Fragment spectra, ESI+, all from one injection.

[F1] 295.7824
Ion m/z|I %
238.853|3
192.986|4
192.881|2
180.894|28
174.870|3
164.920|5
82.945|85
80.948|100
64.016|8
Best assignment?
Likely inorganic or metal-containing ion. Eluted at 19 s.

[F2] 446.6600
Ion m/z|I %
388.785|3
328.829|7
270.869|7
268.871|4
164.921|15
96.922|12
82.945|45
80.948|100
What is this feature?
Likely inorganic or metal-containing ion. Eluted at 20 s.

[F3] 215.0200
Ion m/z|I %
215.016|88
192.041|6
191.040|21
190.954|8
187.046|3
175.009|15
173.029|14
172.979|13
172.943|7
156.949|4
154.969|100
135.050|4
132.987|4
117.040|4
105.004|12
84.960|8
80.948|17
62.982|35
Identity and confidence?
Likely inorganic or metal-containing ion. Eluted at 22 s.

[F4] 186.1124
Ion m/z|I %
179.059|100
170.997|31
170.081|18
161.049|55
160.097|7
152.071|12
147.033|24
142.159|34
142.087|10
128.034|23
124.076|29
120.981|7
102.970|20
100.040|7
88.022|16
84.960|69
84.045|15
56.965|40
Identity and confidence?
Best ion formula, uncertain: C9H16NO3+. Some main peaks are unassigned, so the spectrum may be mixed. Eluted at 29 s.

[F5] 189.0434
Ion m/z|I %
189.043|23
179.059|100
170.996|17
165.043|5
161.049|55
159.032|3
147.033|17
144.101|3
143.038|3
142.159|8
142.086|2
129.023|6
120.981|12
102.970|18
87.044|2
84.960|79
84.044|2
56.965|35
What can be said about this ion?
Reads as calcium adduct ion (CaC6H13O4+). Eluted at 29 s.

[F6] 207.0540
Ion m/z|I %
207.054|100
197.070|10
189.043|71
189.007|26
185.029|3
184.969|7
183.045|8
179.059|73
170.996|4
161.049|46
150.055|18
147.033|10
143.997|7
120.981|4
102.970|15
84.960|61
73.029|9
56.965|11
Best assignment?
Reads as calcium adduct ion (CaC6H15O5+). Eluted at 30 s.

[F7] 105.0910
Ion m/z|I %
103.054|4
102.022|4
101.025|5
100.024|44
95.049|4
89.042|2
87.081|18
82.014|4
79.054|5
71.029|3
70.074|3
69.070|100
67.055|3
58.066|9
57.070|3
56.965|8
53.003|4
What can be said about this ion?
Best ion formula, uncertain: C5H13O2+. Possibly formed in the source. Eluted at 32 s.
Assigned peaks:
m/z 87.081 C5H11O+ (loss of H2O)
m/z 69.070 C5H9+ (loss of 2 H2O)

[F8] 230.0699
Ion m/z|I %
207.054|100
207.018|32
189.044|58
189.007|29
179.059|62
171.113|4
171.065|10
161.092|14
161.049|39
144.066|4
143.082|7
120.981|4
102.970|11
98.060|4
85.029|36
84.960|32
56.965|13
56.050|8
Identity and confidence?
Reads as calcium adduct ion (CaC8H16NO4+). Eluted at 33 s.

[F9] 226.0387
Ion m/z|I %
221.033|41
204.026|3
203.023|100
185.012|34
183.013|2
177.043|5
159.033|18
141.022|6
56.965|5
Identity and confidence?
Reads as calcium adduct ion (CaC8H12NO4+). Eluted at 40 s.

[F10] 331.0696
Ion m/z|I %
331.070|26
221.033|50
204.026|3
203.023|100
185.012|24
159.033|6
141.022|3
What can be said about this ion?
Losses from the precursor: C6H10O4 to 185.012. Formula candidates: C10H21O8P2+ 0.46; C11H15N4O6S+ 0.26. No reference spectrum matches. Eluted at 41 s.

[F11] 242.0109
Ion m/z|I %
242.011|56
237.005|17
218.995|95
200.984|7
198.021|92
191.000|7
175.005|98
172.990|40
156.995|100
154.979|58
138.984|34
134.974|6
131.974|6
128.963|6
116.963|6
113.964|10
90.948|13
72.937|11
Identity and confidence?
Reads as iron adduct ion (FeC8H12NO4+). Eluted at 41 s.

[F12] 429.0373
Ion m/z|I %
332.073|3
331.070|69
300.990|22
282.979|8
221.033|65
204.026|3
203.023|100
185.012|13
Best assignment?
Formula candidates: C19H13N2O8S+ 0.09. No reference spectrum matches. Eluted at 42 s.

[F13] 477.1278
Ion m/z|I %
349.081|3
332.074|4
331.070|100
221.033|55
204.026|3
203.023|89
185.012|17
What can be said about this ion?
Likely metal adduct ion. Eluted at 42 s.

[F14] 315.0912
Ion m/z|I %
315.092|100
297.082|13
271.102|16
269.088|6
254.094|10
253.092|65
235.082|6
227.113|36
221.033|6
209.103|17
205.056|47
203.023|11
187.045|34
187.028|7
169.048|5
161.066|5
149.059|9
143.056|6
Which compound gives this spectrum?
Losses from the precursor: H2O to 297.082, CO2 to 271.102. No formula scored well. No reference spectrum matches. Eluted at 42 s.

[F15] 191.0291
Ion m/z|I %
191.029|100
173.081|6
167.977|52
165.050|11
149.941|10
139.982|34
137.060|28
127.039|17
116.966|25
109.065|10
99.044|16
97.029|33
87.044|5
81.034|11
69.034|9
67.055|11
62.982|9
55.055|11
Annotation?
Likely inorganic or metal-containing ion. This scan alone may not settle the call. Eluted at 43 s.

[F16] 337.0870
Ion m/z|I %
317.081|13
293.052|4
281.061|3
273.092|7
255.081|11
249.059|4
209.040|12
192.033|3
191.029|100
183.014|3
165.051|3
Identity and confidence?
Losses from the precursor: HF to 317.081, C6H10O4 to 191.029. No formula scored well. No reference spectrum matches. Eluted at 43 s.

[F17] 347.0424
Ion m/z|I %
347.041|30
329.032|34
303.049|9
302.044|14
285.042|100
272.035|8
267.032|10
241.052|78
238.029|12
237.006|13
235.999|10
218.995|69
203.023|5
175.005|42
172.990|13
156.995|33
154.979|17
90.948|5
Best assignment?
Likely metal adduct ion. Eluted at 43 s.

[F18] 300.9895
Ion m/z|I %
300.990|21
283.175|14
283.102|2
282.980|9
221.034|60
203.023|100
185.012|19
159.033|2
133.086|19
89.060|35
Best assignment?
Losses from the precursor: SO3 to 221.034. By mass alone: 89.060 C4H9O2+. No formula scored well. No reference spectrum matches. Eluted at 44 s.

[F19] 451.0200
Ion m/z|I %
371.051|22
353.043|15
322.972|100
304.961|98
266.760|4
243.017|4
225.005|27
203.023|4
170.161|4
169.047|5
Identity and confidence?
Losses from the precursor: H3PO4 to 353.043, C6H10O4 to 304.961. No formula scored well. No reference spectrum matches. Eluted at 45 s.

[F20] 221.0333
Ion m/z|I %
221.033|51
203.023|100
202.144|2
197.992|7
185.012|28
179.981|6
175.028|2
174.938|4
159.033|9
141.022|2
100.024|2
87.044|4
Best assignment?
Likely metal adduct ion. Eluted at 45 s.

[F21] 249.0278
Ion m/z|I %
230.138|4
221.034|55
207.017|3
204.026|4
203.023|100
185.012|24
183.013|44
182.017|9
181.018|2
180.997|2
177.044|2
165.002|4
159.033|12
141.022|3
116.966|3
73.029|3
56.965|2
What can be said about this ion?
Losses from the precursor: CO to 221.034, CH2O2 to 203.023, CH2O2 + H2O to 185.012. No formula scored well. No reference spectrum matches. Eluted at 45 s.

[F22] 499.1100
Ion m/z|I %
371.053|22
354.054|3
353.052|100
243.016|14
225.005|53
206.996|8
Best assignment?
[M+K]+ of C22H24N2O9; best candidate, uncertain: Sornidipine, COC(=O)C1=C(C)NC(C)=C(C(=O)OC2COC3C(O)COC23)C1c1ccccc1[N+](=O)[O-]. This ion alone may not settle the call. Eluted at 46 s.
Assigned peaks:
m/z 353.052 C16H14KN2O5+ (loss of C6H10O4)
m/z 243.016 C10H8KN2O3+
m/z 225.005 C10H6KN2O2+

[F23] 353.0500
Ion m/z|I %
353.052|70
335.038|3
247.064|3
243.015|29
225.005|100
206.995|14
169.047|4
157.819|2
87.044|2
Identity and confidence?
Best ion formula, uncertain: C15H13O10+. This ion alone may not settle the call. Eluted at 47 s.

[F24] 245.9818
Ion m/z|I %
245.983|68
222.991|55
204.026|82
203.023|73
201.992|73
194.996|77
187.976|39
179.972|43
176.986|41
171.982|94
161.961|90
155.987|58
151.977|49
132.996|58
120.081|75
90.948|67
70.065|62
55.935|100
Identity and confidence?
Losses from the precursor: CO2 to 201.992, C2H2O3 to 171.982. No formula scored well. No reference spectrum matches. Eluted at 47 s.

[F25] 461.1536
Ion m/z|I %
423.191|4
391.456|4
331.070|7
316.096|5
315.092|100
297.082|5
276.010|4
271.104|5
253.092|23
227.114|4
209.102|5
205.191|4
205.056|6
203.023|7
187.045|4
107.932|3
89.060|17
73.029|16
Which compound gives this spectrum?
Best ion formula, uncertain: C22H25N2O9+. Eluted at 48 s.

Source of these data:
Source given for the study: environmental samples
Acquired on: Q Exactive
Preparation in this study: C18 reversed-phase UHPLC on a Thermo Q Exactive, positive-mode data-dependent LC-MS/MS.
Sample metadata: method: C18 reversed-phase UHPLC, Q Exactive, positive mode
Data set: EMP 500 Metabolomics
